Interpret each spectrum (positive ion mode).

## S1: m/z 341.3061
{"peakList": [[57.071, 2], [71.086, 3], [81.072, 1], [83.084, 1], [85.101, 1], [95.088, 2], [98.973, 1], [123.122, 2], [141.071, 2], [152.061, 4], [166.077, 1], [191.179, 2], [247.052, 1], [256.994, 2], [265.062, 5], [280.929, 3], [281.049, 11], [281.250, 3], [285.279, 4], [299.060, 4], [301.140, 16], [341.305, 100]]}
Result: Small ions: 85.101 C6H13+, 83.084 C6H11+, 71.086 C5H11+, 57.071 C4H9+. No formula scored well. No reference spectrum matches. It comes off at 8.9 min.

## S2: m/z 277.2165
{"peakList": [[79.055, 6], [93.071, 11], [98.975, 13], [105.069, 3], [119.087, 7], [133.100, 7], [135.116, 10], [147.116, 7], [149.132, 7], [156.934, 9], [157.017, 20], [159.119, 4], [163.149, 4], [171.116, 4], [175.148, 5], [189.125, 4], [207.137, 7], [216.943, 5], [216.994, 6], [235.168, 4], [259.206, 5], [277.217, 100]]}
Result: Composition C18H29O2+; not identified further. It comes off at 9.0 min.

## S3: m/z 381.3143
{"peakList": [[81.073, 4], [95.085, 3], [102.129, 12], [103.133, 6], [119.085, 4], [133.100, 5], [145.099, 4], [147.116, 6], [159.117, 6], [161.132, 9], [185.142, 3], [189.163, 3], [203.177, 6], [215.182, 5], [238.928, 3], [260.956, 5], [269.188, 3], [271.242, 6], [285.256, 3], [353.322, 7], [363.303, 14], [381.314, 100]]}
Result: Best ion formula, uncertain: C27H41O+. It comes off at 9.0 min.
Peak assignments: 95.085: C7H11+; 119.085: C9H11+; 133.100: C10H13+; 147.116: C11H15+; 159.117: C12H15+; 161.132: C12H17+; 189.163: C14H21+; 269.188: C19H25O+; 271.242: C20H31+; 285.256: C21H33+ loss of C6H8O; 353.322: C26H41+ loss of CO; 363.303: C27H39+ loss of H2O; 381.314: C27H41O+ (precursor)

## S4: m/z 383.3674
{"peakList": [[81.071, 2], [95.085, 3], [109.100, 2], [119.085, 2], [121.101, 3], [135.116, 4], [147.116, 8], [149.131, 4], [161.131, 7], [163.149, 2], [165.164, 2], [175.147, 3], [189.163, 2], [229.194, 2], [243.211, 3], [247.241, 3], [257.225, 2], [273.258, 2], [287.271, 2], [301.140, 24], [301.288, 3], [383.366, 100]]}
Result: Composition C28H47+; not identified further. It comes off at 9.4 min.
Peak assignments: 81.071: C6H9+; 95.085: C7H11+; 109.100: C8H13+; 119.085: C9H11+; 121.101: C9H13+; 135.116: C10H15+; 147.116: C11H15+; 161.131: C12H17+; 163.149: C12H19+; 165.164: C12H21+; 175.147: C13H19+; 189.163: C14H21+; 229.194: C17H25+; 243.211: C18H27+; 247.241: C18H31+; 257.225: C19H29+; 273.258: C20H33+; 287.271: C21H35+ loss of C7H12; 301.288: C22H37+ loss of C6H10; 383.366: C28H47+ (precursor)
Possible structures (probability): Campesterol, CC(C)C(C)CCC(C)C1CCC2C3CC=C4CC(O)CCC4(C)C3CCC12C as [M+H-H2O]+ (0.13); C=C1CCC2(C)C(=CCC3C2CCC2(C)C(C(C)CCCC(C)C)CCC32)C1 as [M+H]+ (0.07); 6alpha-hydroxycampestanol, CC(C)C(C)CCC(C)C1CCC2C3CC(O)C4CC(O)CCC4(C)C3CCC12C as [M+H-2H2O]+ (0.04); something else (0.76)

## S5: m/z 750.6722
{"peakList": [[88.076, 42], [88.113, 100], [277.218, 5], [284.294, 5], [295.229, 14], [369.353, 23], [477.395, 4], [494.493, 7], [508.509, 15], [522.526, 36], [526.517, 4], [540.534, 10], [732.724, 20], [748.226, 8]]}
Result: Best ion formula, uncertain: C50H88NO3+. It comes off at 9.5 min.
Peak assignments: 277.218: C18H29O2+; 284.294: C18H38NO+; 369.353: C27H45+; 494.493: C32H64NO2+; 508.509: C33H66NO2+; 522.526: C34H68NO2+; 526.517: C33H68NO3+; 540.534: C34H70NO3+

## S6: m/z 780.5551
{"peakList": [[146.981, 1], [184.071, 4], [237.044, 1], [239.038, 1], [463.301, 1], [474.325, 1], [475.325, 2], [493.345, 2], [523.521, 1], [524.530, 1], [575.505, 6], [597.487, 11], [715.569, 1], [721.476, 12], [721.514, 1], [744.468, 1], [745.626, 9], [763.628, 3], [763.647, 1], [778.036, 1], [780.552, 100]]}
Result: A weak lead: PC 36:5, C44H78NO8P, [M+H]+. A better scan would help confirm this. It comes off at 9.6 min.
Peak assignments: 184.071: C9H12O4+•; 493.345: C29H50O4P+; 523.521: C38H67+; 721.476: C41H70O8P+ loss of C3H9N; 721.514: C42H74O7P+ loss of C2H5NO; 780.552: C44H79NO8P+ (precursor)

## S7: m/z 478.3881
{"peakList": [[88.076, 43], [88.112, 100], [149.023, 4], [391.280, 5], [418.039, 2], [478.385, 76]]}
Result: Best ion formula, uncertain: C29H52NO4+. A better scan would help confirm this. It comes off at 9.6 min.
Peak assignments: 88.076: C4H10NO+; 88.112: C5H14N+; 149.023: C8H5O3+; 478.385: C29H52NO4+ (precursor)

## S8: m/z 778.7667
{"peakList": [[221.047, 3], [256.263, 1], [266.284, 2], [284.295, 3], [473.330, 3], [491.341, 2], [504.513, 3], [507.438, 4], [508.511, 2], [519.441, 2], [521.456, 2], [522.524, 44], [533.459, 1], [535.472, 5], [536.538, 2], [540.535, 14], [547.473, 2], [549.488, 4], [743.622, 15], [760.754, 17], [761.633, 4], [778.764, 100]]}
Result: Best ion formula, uncertain: C50H100NO4+. It comes off at 9.7 min.
Peak assignments: 266.284: C18H36N+; 284.295: C18H38NO+; 504.513: C34H66NO+; 508.511: C33H66NO2+; 522.524: C34H68NO2+; 536.538: C35H70NO2+; 540.535: C34H70NO3+; 760.754: C50H98NO3+ loss of H2O; 778.764: C50H100NO4+ (precursor)
Possible structures for C50H99NO4 [M+H]+ (probability): CCCCCCCCCCCCCCCC(=O)NC(COC(=O)CCCCCCCCCCCCCCC)C(O)CCCCCCCCCCCCCCC (in silico) (0.12); something else (0.88)

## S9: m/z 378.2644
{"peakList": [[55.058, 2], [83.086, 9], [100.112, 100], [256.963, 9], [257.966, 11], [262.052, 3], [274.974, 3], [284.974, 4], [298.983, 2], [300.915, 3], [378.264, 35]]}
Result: C22H36NO4+; most likely C22H35NO4 as [M+H]+. No structure assigned. A better scan would help confirm this. It comes off at 9.8 min.
Peak assignments: 83.086: C6H11+; 100.112: C6H14N+; 378.264: C22H36NO4+ (precursor)
Possible structures for C22H35NO4 [M+H]+ (probability): CCCCCCCCOC(=O)c1ccccc1C(=O)OCCN(CC)CC (0.14); something else (0.86)

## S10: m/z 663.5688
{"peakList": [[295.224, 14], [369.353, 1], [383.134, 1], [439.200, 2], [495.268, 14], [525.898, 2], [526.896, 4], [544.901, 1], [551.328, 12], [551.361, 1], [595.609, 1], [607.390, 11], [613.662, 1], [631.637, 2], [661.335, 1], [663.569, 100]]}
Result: Best ion formula, uncertain: C45H75O3+. Another ion of the same compound would help confirm this. It comes off at 10.0 min.

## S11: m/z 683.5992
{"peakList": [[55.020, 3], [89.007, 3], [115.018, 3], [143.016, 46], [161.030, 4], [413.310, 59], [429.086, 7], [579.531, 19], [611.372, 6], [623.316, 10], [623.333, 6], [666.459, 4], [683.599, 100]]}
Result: Tentatively octadecyl 3-(3-octadecoxy-3-oxopropyl)sulfanylpropanoate, CCCCCCCCCCCCCCCCCCOC(=O)CCSCCC(=O)OCCCCCCCCCCCCCCCCCC or a related isomer (C42H82O4S, [M+H]+). It comes off at 10.0 min.
Peak assignments: 143.016: C6H7O2S+; 413.310: C24H45O3S+; 579.531: C37H71O4+; 683.599: C42H83O4S+ (precursor)
Possible structures for C42H82O4S [M+H]+ (probability): octadecyl 3-(3-octadecoxy-3-oxopropyl)sulfanylpropanoate, CCCCCCCCCCCCCCCCCCOC(=O)CCSCCC(=O)OCCCCCCCCCCCCCCCCCC (0.58); something else (0.42)

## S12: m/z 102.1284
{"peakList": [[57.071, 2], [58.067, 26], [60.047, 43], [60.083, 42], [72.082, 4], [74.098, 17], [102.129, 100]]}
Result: Best ion formula, uncertain: C6H16N+. It comes off at 10.0 min.

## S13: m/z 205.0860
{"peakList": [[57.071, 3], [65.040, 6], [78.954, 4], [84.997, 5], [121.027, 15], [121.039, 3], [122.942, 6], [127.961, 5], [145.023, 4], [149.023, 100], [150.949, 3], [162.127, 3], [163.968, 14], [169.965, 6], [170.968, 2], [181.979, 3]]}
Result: [M+H-H2O]+ of C12H14O4; probably Monobutyl phthalate, CCCCOC(=O)c1ccccc1C(=O)O or a near isomer. It comes off at 10.0 min.
Peak assignments: 121.027: C7H5O2+ loss of C5H8O; 149.023: C8H5O3+ loss of C4H8
Possible structures for C12H14O4 [M+H-H2O]+ (probability): Monobutyl phthalate, CCCCOC(=O)c1ccccc1C(=O)O (0.39); something else (0.61)

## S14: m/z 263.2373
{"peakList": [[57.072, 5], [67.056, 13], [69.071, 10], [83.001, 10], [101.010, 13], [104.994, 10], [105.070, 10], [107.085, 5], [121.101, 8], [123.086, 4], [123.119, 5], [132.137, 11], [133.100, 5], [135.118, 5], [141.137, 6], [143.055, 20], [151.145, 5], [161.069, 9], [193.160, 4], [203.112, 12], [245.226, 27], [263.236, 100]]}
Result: Composition C18H31O+; not identified further. A better scan would help confirm this. It comes off at 10.4 min.

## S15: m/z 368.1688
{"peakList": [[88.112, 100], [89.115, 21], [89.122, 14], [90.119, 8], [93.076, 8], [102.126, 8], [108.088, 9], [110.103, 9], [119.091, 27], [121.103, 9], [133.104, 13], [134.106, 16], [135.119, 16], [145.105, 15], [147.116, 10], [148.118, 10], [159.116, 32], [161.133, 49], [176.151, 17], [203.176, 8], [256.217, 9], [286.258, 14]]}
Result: Small ions: 161.133 C12H17+, 159.116 C12H15+, 88.112 C5H14N+. No formula scored well. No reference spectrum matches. It comes off at 10.4 min.

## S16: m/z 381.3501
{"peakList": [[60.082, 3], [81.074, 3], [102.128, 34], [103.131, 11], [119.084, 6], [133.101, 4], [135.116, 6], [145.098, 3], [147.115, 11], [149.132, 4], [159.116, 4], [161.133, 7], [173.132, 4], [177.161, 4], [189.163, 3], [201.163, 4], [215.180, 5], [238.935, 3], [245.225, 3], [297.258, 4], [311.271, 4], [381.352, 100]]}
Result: Small ions: 173.132 C13H17+, 161.133 C12H17+, 159.116 C12H15+, 149.132 C11H17+, 133.101 C10H13+, 102.128 C6H16N+, 60.082 C3H10N+. No formula scored well. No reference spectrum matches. It comes off at 10.4 min.

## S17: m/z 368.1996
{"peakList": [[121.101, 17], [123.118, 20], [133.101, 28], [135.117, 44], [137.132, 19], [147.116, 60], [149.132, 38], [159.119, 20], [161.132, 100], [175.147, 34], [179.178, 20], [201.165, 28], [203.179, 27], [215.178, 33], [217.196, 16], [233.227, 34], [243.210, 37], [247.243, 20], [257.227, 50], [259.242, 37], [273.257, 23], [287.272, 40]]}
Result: Small ions: 161.132 C12H17+, 149.132 C11H17+, 147.116 C11H15+, 137.132 C10H17+, 135.117 C10H15+, 133.101 C10H13+, 121.101 C9H13+. No formula scored well. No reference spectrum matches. It comes off at 10.7 min.

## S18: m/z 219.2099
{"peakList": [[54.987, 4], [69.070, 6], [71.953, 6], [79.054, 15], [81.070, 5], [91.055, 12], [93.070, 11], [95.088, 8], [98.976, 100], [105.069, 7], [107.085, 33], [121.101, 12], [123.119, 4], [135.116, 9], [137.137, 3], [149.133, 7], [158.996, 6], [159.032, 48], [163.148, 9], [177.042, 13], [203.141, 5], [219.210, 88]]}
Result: Best ion formula, uncertain: C16H27+. It comes off at 10.8 min.

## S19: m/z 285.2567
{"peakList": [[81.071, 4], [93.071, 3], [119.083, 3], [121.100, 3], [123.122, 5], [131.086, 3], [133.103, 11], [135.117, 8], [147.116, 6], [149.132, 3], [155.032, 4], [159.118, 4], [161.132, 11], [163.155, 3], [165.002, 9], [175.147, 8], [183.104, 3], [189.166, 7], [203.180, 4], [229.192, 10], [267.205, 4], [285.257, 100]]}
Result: Best ion formula, uncertain: C21H33+. A better scan would help confirm this. It comes off at 10.8 min.

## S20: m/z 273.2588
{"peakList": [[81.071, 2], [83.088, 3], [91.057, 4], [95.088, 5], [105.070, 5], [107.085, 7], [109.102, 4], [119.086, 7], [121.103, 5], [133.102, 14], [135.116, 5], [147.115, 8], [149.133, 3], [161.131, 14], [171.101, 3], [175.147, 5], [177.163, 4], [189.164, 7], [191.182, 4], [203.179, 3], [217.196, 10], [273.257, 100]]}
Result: Composition C20H33+; not identified further. It comes off at 11.0 min.
Peak assignments: 81.071: C6H9+; 105.070: C8H9+; 107.085: C8H11+; 109.102: C8H13+; 119.086: C9H11+; 133.102: C10H13+; 135.116: C10H15+; 149.133: C11H17+; 175.147: C13H19+ loss of C7H14; 177.163: C13H21+ loss of C7H12; 189.164: C14H21+ loss of C6H12; 203.179: C15H23+ loss of C5H10; 217.196: C16H25+ loss of C4H8; 273.257: C20H33+ (precursor)

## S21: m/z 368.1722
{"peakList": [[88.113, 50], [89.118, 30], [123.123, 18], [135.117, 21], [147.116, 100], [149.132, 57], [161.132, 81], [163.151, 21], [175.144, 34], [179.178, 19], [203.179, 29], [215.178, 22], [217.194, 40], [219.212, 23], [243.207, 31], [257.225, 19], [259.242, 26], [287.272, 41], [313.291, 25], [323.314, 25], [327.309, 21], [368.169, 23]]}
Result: Small ions: 161.132 C12H17+, 135.117 C10H15+, 88.113 C5H14N+. Formula candidates: C18H26NO7+, score 0.17. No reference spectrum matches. It comes off at 11.0 min.

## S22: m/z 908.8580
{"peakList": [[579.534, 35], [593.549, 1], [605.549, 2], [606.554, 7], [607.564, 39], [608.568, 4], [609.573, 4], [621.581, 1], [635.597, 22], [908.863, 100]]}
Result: Best ion formula, uncertain: C57H114NO6+. A better scan would help confirm this. It comes off at 11.1 min.
Peak assignments: 579.534: C37H71O4+; 607.564: C39H75O4+; 635.597: C41H79O4+; 908.863: C57H114NO6+ (precursor)

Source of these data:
Run details: run type: pooled QC
Study: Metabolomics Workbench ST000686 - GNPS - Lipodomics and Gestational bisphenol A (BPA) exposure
Keywords: Metabolomics Workbench, ST000686, MS analysis
